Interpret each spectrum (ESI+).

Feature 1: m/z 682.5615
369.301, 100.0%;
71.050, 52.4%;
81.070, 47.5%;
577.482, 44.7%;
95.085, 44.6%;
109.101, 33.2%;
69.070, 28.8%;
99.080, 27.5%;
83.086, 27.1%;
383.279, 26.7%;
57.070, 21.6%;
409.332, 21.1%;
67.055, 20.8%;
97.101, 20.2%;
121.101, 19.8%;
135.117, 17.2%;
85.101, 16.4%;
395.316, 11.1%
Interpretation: Candidate ion formulas, none certain: C40H76NO7+ (100% of fragment height). The first would be C40H75NO7 as [M+H]+. If C40H76NO7+: main product ions: 577.482 C36H65O5+, 409.332 C25H45O4+, 395.316 C24H43O4+, 383.279 C22H39O5+, 369.301 C22H41O4+, 135.117 C10H15+, 121.101 C9H13+, 109.101 C8H13+, 99.080 C6H11O+, 97.101 C7H13+, 95.085 C7H11+, 85.101 C6H13+, 83.086 C6H11+, 81.070 C6H9+, 71.050 C4H7O+, 69.070 C5H9+, 67.055 C5H7+, 57.070 C4H9+. Retention time: 10.4 min.

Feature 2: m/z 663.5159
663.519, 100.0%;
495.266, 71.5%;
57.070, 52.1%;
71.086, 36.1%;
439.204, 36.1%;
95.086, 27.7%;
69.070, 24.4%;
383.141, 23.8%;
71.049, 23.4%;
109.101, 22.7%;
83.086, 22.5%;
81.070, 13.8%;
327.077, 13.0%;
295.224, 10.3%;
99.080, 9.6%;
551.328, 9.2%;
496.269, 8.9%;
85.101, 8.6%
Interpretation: Small ions: 109.101 C8H13+, 99.080 C6H11O+, 95.086 C7H11+, 85.101 C6H13+, 83.086 C6H11+, 81.070 C6H9+, 71.086 C5H11+, 71.049 C4H7O+, 69.070 C5H9+, 57.070 C4H9+. Retention time: 10.4 min.

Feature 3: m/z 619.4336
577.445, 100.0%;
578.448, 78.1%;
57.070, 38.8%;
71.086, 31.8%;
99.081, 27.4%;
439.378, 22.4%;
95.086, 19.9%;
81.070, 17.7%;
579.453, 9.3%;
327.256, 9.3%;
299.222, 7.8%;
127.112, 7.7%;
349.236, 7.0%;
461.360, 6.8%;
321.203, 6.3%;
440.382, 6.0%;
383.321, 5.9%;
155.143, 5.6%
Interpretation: Small ions: 155.143 C10H19O+, 99.081 C6H11O+, 95.086 C7H11+, 81.070 C6H9+, 71.086 C5H11+, 57.070 C4H9+. Retention time: 10.6 min.

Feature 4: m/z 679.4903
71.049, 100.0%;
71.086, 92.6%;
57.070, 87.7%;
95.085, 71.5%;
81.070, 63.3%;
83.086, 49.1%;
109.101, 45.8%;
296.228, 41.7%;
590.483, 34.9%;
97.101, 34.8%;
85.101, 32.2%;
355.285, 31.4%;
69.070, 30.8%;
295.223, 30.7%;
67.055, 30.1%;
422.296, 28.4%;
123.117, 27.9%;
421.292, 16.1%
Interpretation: Small ions: 123.117 C9H15+, 109.101 C8H13+, 97.101 C7H13+, 95.085 C7H11+, 85.101 C6H13+, 83.086 C6H11+, 81.070 C6H9+, 71.086 C5H11+, 71.049 C4H7O+, 69.070 C5H9+, 67.055 C5H7+, 57.070 C4H9+. Retention time: 10.6 min.

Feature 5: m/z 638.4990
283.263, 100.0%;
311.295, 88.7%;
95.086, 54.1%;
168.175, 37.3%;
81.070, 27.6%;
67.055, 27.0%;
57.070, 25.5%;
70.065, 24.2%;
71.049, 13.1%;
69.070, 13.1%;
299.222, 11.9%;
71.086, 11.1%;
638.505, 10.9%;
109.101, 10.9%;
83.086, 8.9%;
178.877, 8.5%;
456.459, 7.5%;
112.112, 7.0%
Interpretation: Candidate ion formulas, none certain: C37H68NO7+ (94% of fragment height). If C37H68NO7+: assigned ions: 456.459 C32H58N+, 311.295 C20H39O2+, 299.222 C17H31O4+, 283.263 C18H35O2+, 168.175 C11H22N+, 112.112 C7H14N+, 109.101 C8H13+, 95.086 C7H11+, 83.086 C6H11+, 81.070 C6H9+, 71.086 C5H11+, 71.049 C4H7O+, 70.065 C4H8N+, 69.070 C5H9+, 67.055 C5H7+, 57.070 C4H9+. Retention time: 10.7 min.

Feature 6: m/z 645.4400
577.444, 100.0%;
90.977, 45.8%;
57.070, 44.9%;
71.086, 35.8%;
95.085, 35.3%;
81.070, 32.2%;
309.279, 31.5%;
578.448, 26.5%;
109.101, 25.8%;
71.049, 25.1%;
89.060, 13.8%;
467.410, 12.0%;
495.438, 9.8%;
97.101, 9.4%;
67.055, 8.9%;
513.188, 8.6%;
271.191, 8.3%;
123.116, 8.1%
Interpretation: Small ions: 123.116 C9H15+, 109.101 C8H13+, 97.101 C7H13+, 95.085 C7H11+, 89.060 C4H9O2+, 81.070 C6H9+, 71.086 C5H11+, 71.049 C4H7O+, 67.055 C5H7+, 57.070 C4H9+. Retention time: 10.7 min.

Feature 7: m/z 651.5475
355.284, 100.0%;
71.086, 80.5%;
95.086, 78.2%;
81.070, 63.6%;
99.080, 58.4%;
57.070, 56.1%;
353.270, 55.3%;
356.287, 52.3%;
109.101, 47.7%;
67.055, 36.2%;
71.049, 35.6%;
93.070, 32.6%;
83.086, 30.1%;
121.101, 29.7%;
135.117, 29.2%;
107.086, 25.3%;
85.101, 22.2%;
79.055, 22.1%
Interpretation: Small ions: 135.117 C10H15+, 121.101 C9H13+, 109.101 C8H13+, 107.086 C8H11+, 99.080 C6H11O+, 95.086 C7H11+, 93.070 C7H9+, 85.101 C6H13+, 83.086 C6H11+, 81.070 C6H9+, 79.055 C6H7+, 71.086 C5H11+, 71.049 C4H7O+, 67.055 C5H7+, 57.070 C4H9+. Retention time: 10.7 min.

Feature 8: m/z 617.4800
617.476, 100.0% (C38H65O6+ precursor);
71.086, 51.7% (C5H11+);
95.085, 42.5% (C7H11+);
81.070, 37.8% (C6H9+);
57.070, 29.7% (C4H9+);
83.086, 25.8% (C6H11+);
67.055, 13.7% (C5H7+);
97.101, 11.9% (C7H13+);
85.101, 10.6% (C6H13+);
135.117, 9.6% (C10H15+);
99.080, 9.2% (C6H11O+);
543.026, 8.9%;
313.236, 8.5% (C18H33O4+);
109.101, 8.2% (C8H13+);
71.080, 8.1%;
69.070, 7.6% (C5H9+);
147.857, 7.3%;
71.050, 7.2% (C4H7O+)
Interpretation: Tentative composition C38H65O6+. Retention time: 10.8 min.

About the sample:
Source given for the study: food fermentation metagenome
Mass spectrometer: Q Exactive
Preparation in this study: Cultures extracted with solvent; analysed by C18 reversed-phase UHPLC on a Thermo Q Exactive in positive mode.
Treatment: monoculture
Method: C18 RP-UHPLC positive, Q Exactive
Project: cheese cultures - Jan 2018
Accession: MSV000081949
